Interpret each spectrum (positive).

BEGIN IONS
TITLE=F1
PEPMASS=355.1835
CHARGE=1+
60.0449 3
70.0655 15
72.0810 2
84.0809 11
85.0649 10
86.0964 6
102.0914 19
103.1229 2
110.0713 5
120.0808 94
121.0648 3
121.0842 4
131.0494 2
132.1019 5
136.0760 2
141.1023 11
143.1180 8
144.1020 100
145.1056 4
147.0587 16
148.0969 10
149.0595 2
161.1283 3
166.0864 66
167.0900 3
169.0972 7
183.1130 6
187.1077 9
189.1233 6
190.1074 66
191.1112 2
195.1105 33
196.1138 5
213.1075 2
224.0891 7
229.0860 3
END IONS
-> Fragments with one fitting formula: 169.0972 C8H13N2O2+, 148.0969 C6H14NO3+, 144.1020 C7H14NO2+, 143.1180 C7H15N2O+, 141.1023 C7H13N2O+, 132.1019 C6H14NO2+, 120.0808 C8H10N+, 102.0914 C5H12NO+, 86.0964 C5H12N+, 85.0649 C5H9O+, 84.0809 C5H10N+, 70.0655 C4H8N+. No confident formula. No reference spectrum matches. RT = 29 s

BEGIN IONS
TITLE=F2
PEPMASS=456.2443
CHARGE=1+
70.0654 77 C4H8N+
71.0688 2
72.0811 2
74.0603 3
86.0965 5 C5H12N+
98.0601 4 C5H8NO+
110.0714 2
120.0809 9 C8H10N+
121.0648 18 C8H9O+
126.0550 8 C6H8NO2+
132.1019 3
138.0552 2
141.1021 5 C7H13N2O+
143.1181 2
145.0972 8 C6H13N2O2+
146.0813 4
155.0814 2
166.0862 4 C9H12NO2+
169.0973 6 C8H13N2O2+
171.1127 7 C8H15N2O2+
173.0923 4 C7H13N2O3+
187.1077 100 C8H15N2O3+
188.1112 4
195.1113 10 C8H13N5O+•
199.1077 8 C9H15N2O3+
252.1344 2
258.1447 4 C11H20N3O4+
266.1384 50 C14H20NO4+
267.1411 4
270.1447 7 C12H20N3O4+
284.1604 95 C13H22N3O4+
285.1638 7
456.2470 3 precursor
END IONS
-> Tentative composition C20H34N5O7+. (p = 0.59). RT = 29 s.
Chance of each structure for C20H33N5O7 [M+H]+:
CC(NC(=O)C1CCCN1C(=O)C1CCCN1C(=O)C(C)NC(=O)C(N)C(C)O)C(=O)O 0.22
CC(N)C(=O)NC(C(=O)N1CCCC1C(=O)NC(C)C(=O)N1CCCC1C(=O)O)C(C)O 0.10
none of these 0.68

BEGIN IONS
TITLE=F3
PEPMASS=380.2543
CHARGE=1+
72.0810 3
85.0285 16 C4H5O2+
88.0757 4 C4H10NO+
97.0648 3
120.0808 3
121.0648 100 C8H9O+
122.0681 5
199.0965 5 C10H15O4+
208.1333 86 C12H18NO2+
209.1371 6
216.0544 3
295.1645 4 C15H23N2O4+ (loss of C5H11N)
296.1680 2
END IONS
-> Tentative composition C20H34N3O4+. (p = 0.57). RT = 30 s

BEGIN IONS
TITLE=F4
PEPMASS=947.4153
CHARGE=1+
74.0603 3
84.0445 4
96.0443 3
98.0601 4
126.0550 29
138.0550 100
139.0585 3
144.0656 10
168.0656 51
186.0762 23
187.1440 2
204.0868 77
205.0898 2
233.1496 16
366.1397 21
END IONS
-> Fragments with one fitting formula: 168.0656 C8H10NO3+, 144.0656 C6H10NO3+, 138.0550 C7H8NO2+, 126.0550 C6H8NO2+. No confident formula. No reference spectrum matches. RT = 35 s

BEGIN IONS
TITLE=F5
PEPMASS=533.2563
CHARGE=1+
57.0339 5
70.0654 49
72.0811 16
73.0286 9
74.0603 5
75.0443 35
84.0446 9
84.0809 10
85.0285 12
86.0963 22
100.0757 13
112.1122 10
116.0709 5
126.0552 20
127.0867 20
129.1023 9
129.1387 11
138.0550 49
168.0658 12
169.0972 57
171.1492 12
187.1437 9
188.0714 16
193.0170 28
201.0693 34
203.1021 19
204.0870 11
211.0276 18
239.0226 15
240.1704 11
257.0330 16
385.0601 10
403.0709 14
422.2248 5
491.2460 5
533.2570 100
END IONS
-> Fragments with one fitting formula: 171.1492 C9H19N2O+, 169.0972 C8H13N2O2+, 168.0658 C8H10NO3+, 138.0550 C7H8NO2+, 129.1387 C7H17N2+, 129.1023 C6H13N2O+, 127.0867 C6H11N2O+, 126.0552 C6H8NO2+, 116.0709 C5H10NO2+, 112.1122 C7H14N+, 100.0757 C5H10NO+, 86.0963 C5H12N+, 85.0285 C4H5O2+, 84.0809 C5H10N+, 84.0446 C4H6NO+, 75.0443 C3H7O2+, 74.0603 C3H8NO+, 73.0286 C3H5O2+, 72.0811 C4H10N+, 70.0654 C4H8N+, 57.0339 C3H5O+. No confident formula. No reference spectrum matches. RT = 57 s

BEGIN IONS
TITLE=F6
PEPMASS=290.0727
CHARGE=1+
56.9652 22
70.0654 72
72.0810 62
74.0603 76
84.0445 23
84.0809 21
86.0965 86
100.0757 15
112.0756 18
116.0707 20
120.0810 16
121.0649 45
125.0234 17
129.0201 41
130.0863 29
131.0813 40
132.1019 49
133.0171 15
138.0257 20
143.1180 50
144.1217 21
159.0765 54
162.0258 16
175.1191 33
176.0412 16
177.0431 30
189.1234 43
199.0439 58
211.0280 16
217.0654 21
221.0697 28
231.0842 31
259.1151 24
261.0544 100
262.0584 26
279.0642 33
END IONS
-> Fragments with one fitting formula: 131.0813 C5H11N2O2+, 112.0756 C6H10NO+, 100.0757 C5H10NO+, 86.0965 C5H12N+, 84.0809 C5H10N+, 84.0445 C4H6NO+, 74.0603 C3H8NO+, 72.0810 C4H10N+, 70.0654 C4H8N+. No confident formula. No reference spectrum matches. RT = 58 s

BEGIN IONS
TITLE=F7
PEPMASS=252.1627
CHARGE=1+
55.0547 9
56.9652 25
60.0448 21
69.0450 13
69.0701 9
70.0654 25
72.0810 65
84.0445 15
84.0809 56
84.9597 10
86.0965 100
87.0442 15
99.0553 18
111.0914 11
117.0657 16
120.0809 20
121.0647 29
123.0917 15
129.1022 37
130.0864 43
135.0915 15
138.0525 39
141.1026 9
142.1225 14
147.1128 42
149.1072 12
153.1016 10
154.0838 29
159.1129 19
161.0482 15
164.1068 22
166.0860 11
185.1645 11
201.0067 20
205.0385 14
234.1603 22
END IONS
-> Fragments with one fitting formula: 86.0965 C5H12N+, 72.0810 C4H10N+, 60.0448 C2H6NO+. No confident formula. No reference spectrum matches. RT = 63 s

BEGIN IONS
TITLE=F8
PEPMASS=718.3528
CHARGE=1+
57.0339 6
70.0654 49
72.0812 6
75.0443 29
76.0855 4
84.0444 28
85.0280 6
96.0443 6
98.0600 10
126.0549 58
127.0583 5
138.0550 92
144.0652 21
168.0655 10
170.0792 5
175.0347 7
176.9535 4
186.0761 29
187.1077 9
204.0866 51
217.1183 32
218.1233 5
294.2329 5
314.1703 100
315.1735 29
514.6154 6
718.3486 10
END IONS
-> Fragments with one fitting formula: 168.0655 C8H10NO3+, 144.0652 C6H10NO3+, 138.0550 C7H8NO2+, 126.0549 C6H8NO2+, 98.0600 C5H8NO+, 96.0443 C5H6NO+, 85.0280 C4H5O2+, 84.0444 C4H6NO+, 75.0443 C3H7O2+, 72.0812 C4H10N+, 70.0654 C4H8N+, 57.0339 C3H5O+. No confident formula. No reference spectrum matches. RT = 66 s

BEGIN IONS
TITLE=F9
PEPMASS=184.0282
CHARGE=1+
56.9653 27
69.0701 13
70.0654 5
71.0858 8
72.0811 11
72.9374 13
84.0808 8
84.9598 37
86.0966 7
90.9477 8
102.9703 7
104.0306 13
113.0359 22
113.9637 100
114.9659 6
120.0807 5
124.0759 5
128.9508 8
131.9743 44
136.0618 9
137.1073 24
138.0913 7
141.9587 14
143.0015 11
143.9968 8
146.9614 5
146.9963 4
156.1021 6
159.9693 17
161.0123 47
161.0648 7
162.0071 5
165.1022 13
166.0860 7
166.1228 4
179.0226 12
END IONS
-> Fragments with one fitting formula: 136.0618 C5H6N5+. No confident formula. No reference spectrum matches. RT = 91 s

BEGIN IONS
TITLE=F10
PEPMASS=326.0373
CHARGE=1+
56.9652 5
70.0654 47 C4H8N+
72.0811 13
74.0602 5 C3H8NO+
84.0444 7 C4H6NO+
84.0808 10
85.0285 23 C4H5O2+
86.0964 13
89.0598 16
102.0372 5 C4H8NS+
110.0713 22 C5H8N3+
116.0706 6
120.0807 9 C8H10N+
121.0647 25 C8H9O+
129.1021 6
133.0861 10
183.0305 7
183.1490 6
189.0435 11 C5H9N4O2S+
205.0639 21
207.0538 11
211.0257 13
229.0359 42
232.0290 16 C9H6N5OS+ (loss of C2H6O2S)
233.0365 50 C9H7N5OS+•
234.0426 9
246.0437 17 C10H8N5OS+ (loss of CH4O2S)
260.0227 19 C10H6N5O2S+ (loss of CH6OS)
261.0314 45 C10H7N5O2S+•
279.0247 8 C10H9N5OS2+•
279.9951 8 C9H6N5O2S2+ (loss of C2H6O)
280.1653 31
295.0184 12 C10H9N5O2S2+•
308.0262 75 C11H10N5O2S2+ (loss of H2O)
309.0298 6
326.0371 100 precursor
END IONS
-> [M+H]+ of C11H11N5O3S2, probably Urothion, CSc1c(C(O)CO)sc2nc3nc(N)[nH]c(=O)c3nc12. (p = 0.83). RT = 105 s.
Chance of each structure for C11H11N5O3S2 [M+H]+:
Urothion, CSc1c(C(O)CO)sc2nc3nc(N)[nH]c(=O)c3nc12 0.83
none of these 0.17

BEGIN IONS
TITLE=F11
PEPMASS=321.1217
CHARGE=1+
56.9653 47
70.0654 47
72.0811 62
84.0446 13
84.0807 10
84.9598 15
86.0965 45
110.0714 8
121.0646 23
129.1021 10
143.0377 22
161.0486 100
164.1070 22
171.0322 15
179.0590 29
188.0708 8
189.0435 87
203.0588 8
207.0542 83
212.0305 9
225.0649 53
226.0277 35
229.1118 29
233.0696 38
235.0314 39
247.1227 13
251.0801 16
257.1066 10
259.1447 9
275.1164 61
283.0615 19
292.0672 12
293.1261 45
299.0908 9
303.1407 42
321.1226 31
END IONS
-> Losses from the precursor: CO to 293.1261, CH2O2 to 275.1164, CH2O2 + H2O to 257.1066, C2H2O3 to 247.1227. Fragments with one fitting formula: 164.1070 C10H14NO+, 129.1021 C6H13N2O+, 121.0646 C8H9O+, 110.0714 C5H8N3+, 86.0965 C5H12N+, 84.0807 C5H10N+, 84.0446 C4H6NO+, 72.0811 C4H10N+, 70.0654 C4H8N+. No confident formula. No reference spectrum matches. RT = 108 s

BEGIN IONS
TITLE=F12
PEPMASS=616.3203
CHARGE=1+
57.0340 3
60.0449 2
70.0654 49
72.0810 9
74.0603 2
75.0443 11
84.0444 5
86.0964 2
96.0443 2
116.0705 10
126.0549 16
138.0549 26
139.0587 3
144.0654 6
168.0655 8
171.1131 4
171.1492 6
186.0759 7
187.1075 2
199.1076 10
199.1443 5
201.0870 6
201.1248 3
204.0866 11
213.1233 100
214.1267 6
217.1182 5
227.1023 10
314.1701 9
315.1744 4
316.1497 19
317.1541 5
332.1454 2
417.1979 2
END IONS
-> Fragments with one fitting formula: 171.1492 C9H19N2O+, 168.0655 C8H10NO3+, 144.0654 C6H10NO3+, 138.0549 C7H8NO2+, 126.0549 C6H8NO2+, 116.0705 C5H10NO2+, 75.0443 C3H7O2+, 72.0810 C4H10N+, 70.0654 C4H8N+. No confident formula. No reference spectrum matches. RT = 119 s

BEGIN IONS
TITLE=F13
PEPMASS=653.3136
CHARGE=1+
57.0341 4 C3H5O+
60.0449 6 C2H6NO+
61.0290 4
70.0655 34 C4H8N+
72.0811 12 C4H10N+
73.0286 13 C3H5O2+
75.0442 45 C3H7O2+
84.0443 24 C4H6NO+
85.0284 18 C4H5O2+
86.0967 4 C5H12N+
96.0445 4 C5H6NO+
97.0286 6 C5H5O2+
98.0598 6 C5H8NO+
104.0461 3
110.0714 5 C5H8N3+
116.0701 3
120.0806 4
126.0548 50 C6H8NO2+
127.0394 4
129.1028 3
138.0549 100 C7H8NO2+
139.0582 5
144.0657 25 C6H10NO3+
168.0656 25 C8H10NO3+
186.0761 12 C8H12NO4+
204.0868 30 C8H14NO5+
217.1177 4
256.1699 4
280.1622 5 C9H22N5O5+
381.2137 4 C18H29N4O5+
383.1891 4 C12H27N6O8+
480.2411 5
545.5172 4
595.5229 3
609.2729 4
653.3111 53 precursor
END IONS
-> Tentative composition C29H45N6O11+. (p = 0.53). RT = 120 s.
Chance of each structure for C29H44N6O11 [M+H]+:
CC(=O)NC1C(NC(=O)C(CC(=O)NC(CC(C)C)C(=O)NC(C(N)=O)C(C)O)NC(=O)c2ccccc2)OC(CO)C(O)C1O 0.15
CC(=O)NC1C(NC(=O)CC(NC(=O)c2ccccc2)C(=O)NC(CC(C)C)C(=O)NC(C(N)=O)C(C)O)OC(CO)C(O)C1O 0.12
CC(=O)NC1C(NC(=O)CNC(=O)CNC(=O)C(Cc2ccccc2)NC(=O)C(CC(=O)NO)CC(C)C)OC(CO)C(O)C1O 0.04
none of these 0.69

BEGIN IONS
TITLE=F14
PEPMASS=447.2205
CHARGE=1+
57.0340 16 C3H5O+
61.0289 12 C2H5O2+
70.0654 93 C4H8N+
72.0811 37 C4H10N+
73.0287 16 C3H5O2+
74.0603 12 C3H8NO+
75.0443 71 C3H7O2+
84.0443 13 C4H6NO+
84.0809 8 C5H10N+
85.0285 72 C4H5O2+
86.0965 50 C5H12N+
91.0390 9 C3H7O3+
97.0283 8 C5H5O2+
98.0601 9 C5H8NO+
116.0708 9 C5H10NO2+
120.0807 18 C8H10N+
126.0548 19 C6H8NO2+
129.1022 13 C6H13N2O+
130.0865 8 C6H12NO2+
138.0548 89 C7H8NO2+
139.0583 8
144.0654 15 C6H10NO3+
168.0654 10 C8H10NO3+
173.1290 8 C8H17N2O2+
199.1807 9 C11H23N2O+
201.1235 9 C9H17N2O3+
203.1022 27 C8H15N2O4+
204.0880 11
207.1108 9 C9H16N2NaO2+
217.1338 15 C13H17N2O+
245.1281 13 C14H17N2O2+
253.1157 15 C10H18N2NaO4+
315.1325 18 C15H20N2NaO4+
350.1688 23 C15H25N3NaO5+ (loss of C5H7NO)
401.1079 11
447.2198 100 precursor
END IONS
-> Tentative composition C20H32N4NaO6+. This ion alone may not settle the call. (p = 0.74). RT = 121 s

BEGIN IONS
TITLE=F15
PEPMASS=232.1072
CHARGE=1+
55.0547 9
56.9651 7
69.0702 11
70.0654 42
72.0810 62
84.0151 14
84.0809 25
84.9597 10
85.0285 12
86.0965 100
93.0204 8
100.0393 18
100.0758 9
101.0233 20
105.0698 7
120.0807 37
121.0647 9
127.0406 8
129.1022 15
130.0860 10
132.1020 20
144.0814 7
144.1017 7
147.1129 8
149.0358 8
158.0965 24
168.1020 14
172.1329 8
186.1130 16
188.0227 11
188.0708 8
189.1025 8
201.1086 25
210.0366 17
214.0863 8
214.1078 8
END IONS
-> Fragments with one fitting formula: 168.1020 C9H14NO2+, 158.0965 C11H12N+, 130.0860 C6H12NO2+, 129.1022 C6H13N2O+, 121.0647 C8H9O+, 120.0807 C8H10N+, 105.0698 C8H9+, 100.0758 C5H10NO+, 100.0393 C4H6NO2+, 86.0965 C5H12N+, 85.0285 C4H5O2+, 84.0809 C5H10N+, 72.0810 C4H10N+, 70.0654 C4H8N+, 69.0702 C5H9+, 55.0547 C4H7+. No confident formula. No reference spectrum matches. RT = 126 s

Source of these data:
Organism or sample type: Homo sapiens
Instrument: Q Exactive
Study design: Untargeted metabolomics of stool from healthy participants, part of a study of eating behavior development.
This injection: extract: ethanol-water (9:1); method: C18 RP-UHPLC, Q Exactive, positive mode; material: stool; clinical group: healthy
Title: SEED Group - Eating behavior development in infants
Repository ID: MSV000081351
